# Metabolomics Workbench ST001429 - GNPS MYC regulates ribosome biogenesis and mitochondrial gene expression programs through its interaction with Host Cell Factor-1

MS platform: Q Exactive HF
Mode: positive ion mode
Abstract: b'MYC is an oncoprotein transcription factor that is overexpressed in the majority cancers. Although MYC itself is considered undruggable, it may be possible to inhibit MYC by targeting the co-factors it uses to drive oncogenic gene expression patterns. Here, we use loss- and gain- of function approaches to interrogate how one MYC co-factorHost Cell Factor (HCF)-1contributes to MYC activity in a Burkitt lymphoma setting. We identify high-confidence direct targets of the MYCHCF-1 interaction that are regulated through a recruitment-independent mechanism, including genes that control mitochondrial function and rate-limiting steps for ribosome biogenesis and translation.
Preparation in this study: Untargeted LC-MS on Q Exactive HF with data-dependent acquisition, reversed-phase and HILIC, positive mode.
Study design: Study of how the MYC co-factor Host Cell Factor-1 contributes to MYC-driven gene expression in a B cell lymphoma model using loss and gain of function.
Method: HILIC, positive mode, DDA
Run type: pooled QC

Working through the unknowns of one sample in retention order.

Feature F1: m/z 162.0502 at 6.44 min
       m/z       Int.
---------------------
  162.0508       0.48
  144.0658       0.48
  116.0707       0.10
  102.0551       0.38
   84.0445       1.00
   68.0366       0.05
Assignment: Low-mass fragments fit 84.0445 C4H6NO+. Commonly read as 84.0445 (glutamate or glutamine fragment), though other structures fit.

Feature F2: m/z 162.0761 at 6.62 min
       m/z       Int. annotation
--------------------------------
  162.0761       0.46 C6H12NO4+ (precursor)
  144.0657       0.57 C6H10NO3+ (H2O lost)
  135.0992       0.05
  126.0549       0.06 C6H8NO2+ (2 H2O lost)
  120.0656       0.07 C4H10NO3+ (C2H2O lost)
  116.0706       0.13 C5H10NO2+ (CH2O2 lost)
  102.0550       0.36 C4H8NO2+ (C2H4O2 lost)
   98.0964       0.04
   84.0444       1.00 C4H6NO+ (C2H6O3 lost)
   74.0599       0.06 C3H8NO+ (C3H4O3 lost)
   62.0604       0.03
   56.0498       0.04 C3H6N+ (C3H6O4 lost)
Assignment: [M+H]+ of C6H11NO4; best candidate, uncertain: methyl glutamate, COC(=O)C(N)CCC(=O)O. Likely class: Carboxylic acids and derivatives. Confidence 0.60.
Ranked candidates for C6H11NO4 [M+H]+: 60% methyl glutamate, COC(=O)C(N)CCC(=O)O; 40% other

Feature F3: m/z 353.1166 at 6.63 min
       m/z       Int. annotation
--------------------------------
  353.1147       0.11 C16H21N2O5S+ (precursor)
  309.1259       0.73
  263.1198       0.12
  232.2056       0.06
  217.0637       0.07 C8H13N2O3S+ (C8H8O2 lost)
  174.0584       0.69 C7H12NO2S+ (C9H9NO3 lost)
  164.8144       0.06
  160.0426       1.00 C6H10NO2S+ (C10H11NO3 lost)
  146.0634       0.07 C6H12NOS+
  136.0758       0.14 C8H10NO+
  128.0526       0.48 C6H10NS+
  122.8870       0.06
  114.0373       0.07  C5H8NS+
  100.0394       0.09 C4H6NO2+
   91.0542       0.11    C7H7+
   67.9938       0.05
   59.0606       0.06  C2H7N2+
Assignment: [M+H]+ of C16H20N2O5S; best candidate, uncertain: Benzylpenicilloic acid, CC1(C)SC(C(NC(=O)Cc2ccccc2)C(=O)O)NC1C(=O)O. Likely class: Carboxylic acids and derivatives. Confidence 0.69.
Ranked candidates for C16H20N2O5S [M+H]+: 69% Benzylpenicilloic acid, CC1(C)SC(C(NC(=O)Cc2ccccc2)C(=O)O)NC1C(=O)O; 7% CC1(C)C(C(=O)O)N2C(=O)C(NC(=O)Cc3ccccc3)C2[SH]1O; 24% other

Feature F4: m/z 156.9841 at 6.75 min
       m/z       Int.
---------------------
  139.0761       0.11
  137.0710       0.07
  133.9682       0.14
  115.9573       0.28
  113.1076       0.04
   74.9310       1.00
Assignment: Reads as inorganic or metal-containing ion. Confidence 0.80.

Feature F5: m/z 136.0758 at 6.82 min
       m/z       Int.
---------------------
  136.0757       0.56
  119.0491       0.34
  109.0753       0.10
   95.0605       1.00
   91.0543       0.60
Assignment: Composition C8H10NO+; not identified further. May be an in-source fragment.

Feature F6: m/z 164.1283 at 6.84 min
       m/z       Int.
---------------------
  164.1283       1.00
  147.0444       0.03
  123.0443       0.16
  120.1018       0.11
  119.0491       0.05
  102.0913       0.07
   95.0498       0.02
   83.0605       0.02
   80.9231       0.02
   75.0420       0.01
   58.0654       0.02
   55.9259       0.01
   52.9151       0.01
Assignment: Ion formula probably C7H18NO3+.

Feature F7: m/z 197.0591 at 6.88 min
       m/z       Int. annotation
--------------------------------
  197.0595       0.10 C5H13N2O4S+ (precursor)
  152.0376       1.00 C4H10NO3S+ (CH3NO lost)
  108.0115       0.09 C2H6NO2S+ (C3H7NO2 lost)
   80.9480       0.32
Assignment: Ion C5H13N2O4S+, likely [M+H]+ of C5H12N2O4S; structure open. Confidence 0.73.

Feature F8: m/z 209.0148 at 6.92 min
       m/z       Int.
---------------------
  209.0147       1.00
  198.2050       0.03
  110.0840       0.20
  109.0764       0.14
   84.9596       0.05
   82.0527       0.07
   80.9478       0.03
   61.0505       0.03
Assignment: Tentative formulas, best first: C7H10KN2OS+, score 0.12.
